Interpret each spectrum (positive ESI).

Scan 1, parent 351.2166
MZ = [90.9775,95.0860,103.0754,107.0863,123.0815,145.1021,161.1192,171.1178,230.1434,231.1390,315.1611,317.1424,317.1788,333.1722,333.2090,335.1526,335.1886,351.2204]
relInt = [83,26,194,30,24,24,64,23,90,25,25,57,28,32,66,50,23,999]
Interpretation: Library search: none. No confident formula. By mass alone: 171.1178 C13H15+, 145.1021 C11H13+, 107.0863 C8H11+, 95.0860 C7H11+. Eluted at 2.9 min.

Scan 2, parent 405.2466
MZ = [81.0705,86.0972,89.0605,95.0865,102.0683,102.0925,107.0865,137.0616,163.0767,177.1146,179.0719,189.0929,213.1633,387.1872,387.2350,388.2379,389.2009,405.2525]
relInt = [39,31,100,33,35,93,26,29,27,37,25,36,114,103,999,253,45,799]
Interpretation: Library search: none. No confident formula. Neutral losses: H2O to 387.2350. By mass alone: 89.0605 C4H9O2+. Eluted at 2.9 min.

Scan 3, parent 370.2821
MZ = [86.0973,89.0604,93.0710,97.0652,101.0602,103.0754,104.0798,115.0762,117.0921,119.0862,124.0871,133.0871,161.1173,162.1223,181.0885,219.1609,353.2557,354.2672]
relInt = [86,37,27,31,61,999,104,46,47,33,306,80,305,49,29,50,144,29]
assignment = ["","","","","C5H9O2+","C5H11O2+","","C6H11O2+","C6H13O2+","","","","C8H17O3+","","","","",""]
Interpretation: Likely formula C17H36O7 ([M+NH4]+, ion C17H40NO7+). This scan alone may not settle the call. Estimated probability 0.83. Eluted at 2.9 min.

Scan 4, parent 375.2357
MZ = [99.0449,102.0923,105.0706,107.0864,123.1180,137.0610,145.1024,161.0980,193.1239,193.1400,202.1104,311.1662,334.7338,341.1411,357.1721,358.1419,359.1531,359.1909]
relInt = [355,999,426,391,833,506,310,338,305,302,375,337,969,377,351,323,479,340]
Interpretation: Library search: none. No confident formula. By mass alone: 107.0864 C8H11+, 105.0706 C8H9+, 99.0449 C5H7O2+. Eluted at 3.0 min.

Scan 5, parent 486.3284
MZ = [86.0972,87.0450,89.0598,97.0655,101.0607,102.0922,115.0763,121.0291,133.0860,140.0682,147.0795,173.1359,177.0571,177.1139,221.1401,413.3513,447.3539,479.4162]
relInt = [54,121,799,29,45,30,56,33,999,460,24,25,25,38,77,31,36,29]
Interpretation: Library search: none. No confident formula. By mass alone: 115.0763 C6H11O2+, 89.0598 C4H9O2+, 86.0972 C5H12N+. Eluted at 3.0 min.

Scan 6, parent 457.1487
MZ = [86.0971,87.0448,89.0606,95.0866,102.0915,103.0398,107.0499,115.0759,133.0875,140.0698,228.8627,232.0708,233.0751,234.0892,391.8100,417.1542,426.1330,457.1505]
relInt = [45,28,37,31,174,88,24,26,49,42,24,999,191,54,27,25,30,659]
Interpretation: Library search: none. No confident formula. By mass alone: 103.0398 C4H7O3+, 102.0915 C5H12NO+. Eluted at 3.0 min.

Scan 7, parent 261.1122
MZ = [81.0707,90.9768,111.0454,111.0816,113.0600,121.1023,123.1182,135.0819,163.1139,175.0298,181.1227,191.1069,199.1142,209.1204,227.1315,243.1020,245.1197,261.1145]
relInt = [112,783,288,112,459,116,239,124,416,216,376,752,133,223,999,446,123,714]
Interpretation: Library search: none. No confident formula. Neutral losses: H2O to 243.1020. By mass alone: 113.0600 C6H9O2+, 81.0707 C6H9+. Eluted at 3.0 min.

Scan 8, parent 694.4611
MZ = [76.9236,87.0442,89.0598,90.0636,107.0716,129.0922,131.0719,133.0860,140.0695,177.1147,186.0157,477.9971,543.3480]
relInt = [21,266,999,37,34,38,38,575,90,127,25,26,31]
assignment = ["","C4H7O2+","C4H9O2+","","","","","C6H13O3+","","C11H15NO+•","","",""]
Interpretation: Likely formula C31H64O15 ([M+NH4]+, ion C31H68NO15+). Likely class: Organooxygen compounds. Estimated probability 0.84. Eluted at 3.0 min.

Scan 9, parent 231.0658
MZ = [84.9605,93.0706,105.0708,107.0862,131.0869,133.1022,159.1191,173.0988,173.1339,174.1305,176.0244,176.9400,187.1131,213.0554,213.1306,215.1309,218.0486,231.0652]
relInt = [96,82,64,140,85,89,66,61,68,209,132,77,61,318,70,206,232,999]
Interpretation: Ion formula probably C13H11O4+. Eluted at 3.0 min.

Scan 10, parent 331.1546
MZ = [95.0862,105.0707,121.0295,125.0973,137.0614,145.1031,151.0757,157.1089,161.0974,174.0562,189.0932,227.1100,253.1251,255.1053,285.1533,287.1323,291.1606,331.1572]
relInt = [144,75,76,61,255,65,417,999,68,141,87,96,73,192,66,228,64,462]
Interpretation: Likely formula C19H22O5 ([M+H]+, ion C19H23O5+). Much of the strong signal is not assigned to this ion. Eluted at 3.0 min.

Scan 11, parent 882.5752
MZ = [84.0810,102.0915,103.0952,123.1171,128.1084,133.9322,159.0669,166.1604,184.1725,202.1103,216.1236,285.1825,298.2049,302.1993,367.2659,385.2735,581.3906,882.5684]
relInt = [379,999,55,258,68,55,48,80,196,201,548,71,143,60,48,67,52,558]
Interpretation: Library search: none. No confident formula. By mass alone: 123.1171 C9H15+, 102.0915 C5H12NO+, 84.0810 C5H10N+. Eluted at 3.0 min.

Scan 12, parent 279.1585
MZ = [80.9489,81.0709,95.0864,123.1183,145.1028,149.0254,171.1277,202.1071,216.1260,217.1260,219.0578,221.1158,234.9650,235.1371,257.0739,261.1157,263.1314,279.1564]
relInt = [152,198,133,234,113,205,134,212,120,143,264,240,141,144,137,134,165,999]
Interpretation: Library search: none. No confident formula. By mass alone: 95.0864 C7H11+. Eluted at 3.0 min.

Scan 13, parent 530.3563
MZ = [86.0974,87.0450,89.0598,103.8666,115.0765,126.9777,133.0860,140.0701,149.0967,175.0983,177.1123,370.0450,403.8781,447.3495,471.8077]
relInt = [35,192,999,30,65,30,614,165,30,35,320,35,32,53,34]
assignment = ["","C4H7O2+","C4H9O2+","","","","C6H13O3+","","","","C8H17O4+","","","",""]
Interpretation: Ion formula probably C24H52NO11+. The call may need more than this one scan. Estimated probability 0.55. Eluted at 3.0 min.

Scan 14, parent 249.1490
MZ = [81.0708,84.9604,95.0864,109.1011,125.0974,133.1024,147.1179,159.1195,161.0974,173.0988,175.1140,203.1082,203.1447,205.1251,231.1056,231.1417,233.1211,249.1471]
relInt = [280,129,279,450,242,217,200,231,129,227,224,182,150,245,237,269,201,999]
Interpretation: Composition C15H21O3+; not identified further. Eluted at 3.1 min.

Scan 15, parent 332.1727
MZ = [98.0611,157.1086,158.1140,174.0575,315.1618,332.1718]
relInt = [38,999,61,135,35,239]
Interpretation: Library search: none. No confident formula. Eluted at 3.1 min.

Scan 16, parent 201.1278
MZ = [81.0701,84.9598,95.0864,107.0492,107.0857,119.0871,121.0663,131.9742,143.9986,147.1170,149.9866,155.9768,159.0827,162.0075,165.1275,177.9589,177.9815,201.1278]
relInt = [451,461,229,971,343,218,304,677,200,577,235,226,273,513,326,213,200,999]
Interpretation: Ion formula probably C14H17O+. Much of the strong signal is not assigned to this ion. Eluted at 3.1 min.

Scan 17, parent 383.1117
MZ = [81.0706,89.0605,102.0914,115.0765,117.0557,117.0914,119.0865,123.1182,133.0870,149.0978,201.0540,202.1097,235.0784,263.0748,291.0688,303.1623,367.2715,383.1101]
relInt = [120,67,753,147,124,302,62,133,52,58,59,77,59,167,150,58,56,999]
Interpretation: Ion formula probably C19H20NaO7+. This scan alone may not settle the call. Eluted at 3.1 min.

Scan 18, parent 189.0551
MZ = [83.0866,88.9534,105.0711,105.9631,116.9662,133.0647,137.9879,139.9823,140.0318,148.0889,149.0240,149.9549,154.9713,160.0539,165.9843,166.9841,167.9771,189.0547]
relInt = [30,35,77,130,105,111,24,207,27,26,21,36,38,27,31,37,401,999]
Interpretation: Ion formula probably C11H9O3+. The call may need more than this one scan. Eluted at 3.1 min.

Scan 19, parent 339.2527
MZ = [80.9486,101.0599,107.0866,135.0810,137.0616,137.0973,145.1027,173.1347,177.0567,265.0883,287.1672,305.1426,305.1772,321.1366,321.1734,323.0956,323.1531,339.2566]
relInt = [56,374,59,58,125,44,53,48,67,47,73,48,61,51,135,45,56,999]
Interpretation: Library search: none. No confident formula. By mass alone: 135.0810 C9H11O+, 101.0599 C5H9O2+. Eluted at 3.1 min.

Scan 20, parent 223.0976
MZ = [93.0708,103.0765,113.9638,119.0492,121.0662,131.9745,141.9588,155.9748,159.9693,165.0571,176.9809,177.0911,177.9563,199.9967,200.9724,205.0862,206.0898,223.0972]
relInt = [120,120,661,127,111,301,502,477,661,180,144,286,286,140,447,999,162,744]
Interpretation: Likely formula C12H14O4 ([M+H]+, ion C12H15O4+). Much of the strong signal is not assigned to this ion. Eluted at 3.1 min.

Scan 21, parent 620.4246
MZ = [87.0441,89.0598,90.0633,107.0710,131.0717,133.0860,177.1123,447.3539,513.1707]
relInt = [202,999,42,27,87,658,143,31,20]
assignment = ["C4H7O2+","C4H9O2+","","","","C6H13O3+","C8H17O4+","",""]
Interpretation: Ion formula probably C28H62NO13+. Estimated probability 0.51. Eluted at 3.1 min.

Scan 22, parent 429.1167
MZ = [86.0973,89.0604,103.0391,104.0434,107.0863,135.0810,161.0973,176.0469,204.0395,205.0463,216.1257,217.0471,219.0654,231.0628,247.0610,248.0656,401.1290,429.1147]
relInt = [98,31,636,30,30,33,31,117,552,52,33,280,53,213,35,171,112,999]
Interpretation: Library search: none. No confident formula. By mass alone: 135.0810 C9H11O+, 103.0391 C4H7O3+, 86.0973 C5H12N+. Eluted at 3.1 min.

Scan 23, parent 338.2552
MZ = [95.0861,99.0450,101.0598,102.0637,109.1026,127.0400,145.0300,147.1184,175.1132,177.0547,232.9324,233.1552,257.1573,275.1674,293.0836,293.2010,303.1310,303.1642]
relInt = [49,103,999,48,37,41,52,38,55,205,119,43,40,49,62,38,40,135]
assignment = ["C7H11+","C5H7O2+","C5H9O2+","","","C6H7O3+","","","","","","","","","","","",""]
Interpretation: Likely formula C16H32O6 ([M+NH4]+, ion C16H36NO6+). This scan alone may not settle the call. Estimated probability 0.87. Eluted at 3.1 min.

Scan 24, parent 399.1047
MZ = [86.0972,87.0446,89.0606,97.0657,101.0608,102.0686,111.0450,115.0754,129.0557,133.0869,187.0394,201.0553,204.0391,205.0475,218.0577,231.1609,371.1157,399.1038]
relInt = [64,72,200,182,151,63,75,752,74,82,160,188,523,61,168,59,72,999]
assignment = ["","C4H7O2+","C4H9O2+","C6H9O+","C5H9O2+","","C6H7O2+","C6H11O2+","C6H9O3+","C6H13O3+","C11H7O3+","C12H9O3+","C9H9NaO4+•","C9H10NaO4+","C12H10O4+•","","","C19H20NaO8+ (precursor)"]
Interpretation: Ion formula probably C19H20NaO8+. Estimated probability 0.70. Eluted at 3.1 min.

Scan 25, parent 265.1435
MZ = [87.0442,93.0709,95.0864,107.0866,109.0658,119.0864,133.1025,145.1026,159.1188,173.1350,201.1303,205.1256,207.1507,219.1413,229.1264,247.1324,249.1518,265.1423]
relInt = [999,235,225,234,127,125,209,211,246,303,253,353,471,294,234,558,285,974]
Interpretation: Composition C15H21O4+; not identified further. This scan alone may not settle the call. Eluted at 3.1 min.

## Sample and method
Sample origin: Zea mays
Instrument: Q-Exactive
Preparation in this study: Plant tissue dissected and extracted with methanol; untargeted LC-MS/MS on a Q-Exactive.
Treatment: untreated control
Material: corn plant tissue
Extract: methanol
Project: Corn-Bacillus Interaction V
Accession: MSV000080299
